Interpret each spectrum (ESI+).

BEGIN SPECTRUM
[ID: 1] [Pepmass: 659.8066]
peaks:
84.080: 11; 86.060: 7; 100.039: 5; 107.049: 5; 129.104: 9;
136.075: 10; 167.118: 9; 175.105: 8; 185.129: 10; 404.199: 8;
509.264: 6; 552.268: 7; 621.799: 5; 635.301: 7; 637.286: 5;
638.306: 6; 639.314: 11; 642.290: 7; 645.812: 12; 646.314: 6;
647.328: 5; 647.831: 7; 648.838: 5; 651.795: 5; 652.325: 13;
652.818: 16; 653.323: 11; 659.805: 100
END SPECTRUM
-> Small ions: 167.118 C9H15N2O+, 86.060 C4H8NO+, 84.080 C5H10N+. tR 134 s.

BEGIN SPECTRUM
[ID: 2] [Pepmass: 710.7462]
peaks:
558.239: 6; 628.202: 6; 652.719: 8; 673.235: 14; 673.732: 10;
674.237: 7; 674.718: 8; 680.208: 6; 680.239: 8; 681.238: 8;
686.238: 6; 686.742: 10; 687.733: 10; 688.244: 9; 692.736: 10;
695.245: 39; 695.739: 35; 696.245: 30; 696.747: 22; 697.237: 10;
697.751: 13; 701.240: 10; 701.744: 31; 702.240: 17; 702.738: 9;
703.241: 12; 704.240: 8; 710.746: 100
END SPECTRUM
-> Neutral losses: H2O to 692.736. tR 157 s.

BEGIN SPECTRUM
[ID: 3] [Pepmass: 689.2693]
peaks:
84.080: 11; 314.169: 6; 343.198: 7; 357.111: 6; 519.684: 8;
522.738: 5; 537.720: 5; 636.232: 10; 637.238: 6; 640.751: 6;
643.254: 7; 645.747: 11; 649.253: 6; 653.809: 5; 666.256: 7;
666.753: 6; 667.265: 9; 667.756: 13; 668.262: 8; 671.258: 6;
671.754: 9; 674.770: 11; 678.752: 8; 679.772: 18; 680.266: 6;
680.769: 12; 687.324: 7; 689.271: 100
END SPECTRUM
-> Neutral losses: H2O to 671.258. Small ions: 84.080 C5H10N+. tR 144 s.

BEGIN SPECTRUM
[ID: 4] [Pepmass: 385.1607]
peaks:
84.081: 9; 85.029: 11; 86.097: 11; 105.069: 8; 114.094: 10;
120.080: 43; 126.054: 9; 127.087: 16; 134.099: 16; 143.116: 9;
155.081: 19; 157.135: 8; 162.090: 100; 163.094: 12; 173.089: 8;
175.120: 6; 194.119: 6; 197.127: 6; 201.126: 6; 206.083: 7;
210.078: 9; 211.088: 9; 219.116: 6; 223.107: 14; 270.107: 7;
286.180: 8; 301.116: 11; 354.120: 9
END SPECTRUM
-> Best ion formula, uncertain: C17H25N2O8+. This spectrum alone may not be enough to confirm it. tR 143 s.
Peak assignments: 301.116 = C16H17N2O4+; 223.107 = C11H15N2O3+; 201.126 = C14H17O+; 197.127 = C10H17N2O2+; 162.090 = C10H12NO+; 155.081 = C7H11N2O2+; 143.116 = C7H15N2O+; 127.087 = C6H11N2O+; 126.054 = C6H8NO2+; 120.080 = C8H10N+; 105.069 = C8H9+; 86.097 = C5H12N+; 85.029 = C4H5O2+; 84.081 = C5H10N+

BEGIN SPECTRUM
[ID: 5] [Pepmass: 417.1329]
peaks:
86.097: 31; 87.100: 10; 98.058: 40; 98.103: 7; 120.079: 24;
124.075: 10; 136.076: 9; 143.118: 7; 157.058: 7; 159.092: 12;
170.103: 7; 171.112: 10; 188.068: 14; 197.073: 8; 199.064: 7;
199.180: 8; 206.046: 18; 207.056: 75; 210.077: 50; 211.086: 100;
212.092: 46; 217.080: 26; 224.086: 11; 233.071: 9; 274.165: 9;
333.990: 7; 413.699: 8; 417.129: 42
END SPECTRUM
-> Small ions: 143.118 C7H15N2O+, 86.097 C5H12N+. tR 208 s.

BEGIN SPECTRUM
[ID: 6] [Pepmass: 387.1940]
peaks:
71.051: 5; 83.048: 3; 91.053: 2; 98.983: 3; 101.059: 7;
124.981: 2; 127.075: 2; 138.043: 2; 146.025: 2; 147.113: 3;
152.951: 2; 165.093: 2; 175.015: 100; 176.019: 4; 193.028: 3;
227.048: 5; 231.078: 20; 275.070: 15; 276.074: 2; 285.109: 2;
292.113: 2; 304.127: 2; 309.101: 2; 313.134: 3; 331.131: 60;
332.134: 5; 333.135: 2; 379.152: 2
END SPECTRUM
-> Best ion formula, uncertain: C19H32O6P+. tR 349 s.
Peak assignments: 331.131 = C15H24O6P+; 231.078 = C10H16O4P+; 101.059 = C5H9O2+
Ranked candidates for C19H31O6P [M+H]+: CC(C)(C)c1ccc(OP2(=O)OCC(CO)(CO)CO2)c(C(C)(C)C)c1 (in silico), p=0.18; none of these, p=0.82

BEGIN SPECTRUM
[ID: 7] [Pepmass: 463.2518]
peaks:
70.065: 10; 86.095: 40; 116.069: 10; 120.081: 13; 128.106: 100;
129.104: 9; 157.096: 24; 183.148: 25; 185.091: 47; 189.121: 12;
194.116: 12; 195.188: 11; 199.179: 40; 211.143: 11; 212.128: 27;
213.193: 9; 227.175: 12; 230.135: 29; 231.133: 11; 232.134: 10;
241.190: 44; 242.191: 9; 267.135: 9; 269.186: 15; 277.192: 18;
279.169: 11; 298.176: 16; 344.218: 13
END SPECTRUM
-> Tentative formulas, best first: C23H35N4O6+ (score 0.21, explains 100%). Small ions: 116.069 C5H10NO2+, 86.095 C5H12N+, 70.065 C4H8N+. tR 191 s.

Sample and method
Organism: Pseudomonas aeruginosa
Mass spectrometer: impact
Study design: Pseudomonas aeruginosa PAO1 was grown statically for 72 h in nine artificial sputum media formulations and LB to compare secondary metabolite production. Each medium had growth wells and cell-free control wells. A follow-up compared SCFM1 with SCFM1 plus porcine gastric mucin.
This injection: medium: SCFM1 artificial sputum medium; setting: static 24-well plate, 37 C; strain: PAO1; time: 72 h; porcine gastric mucin: none
Project: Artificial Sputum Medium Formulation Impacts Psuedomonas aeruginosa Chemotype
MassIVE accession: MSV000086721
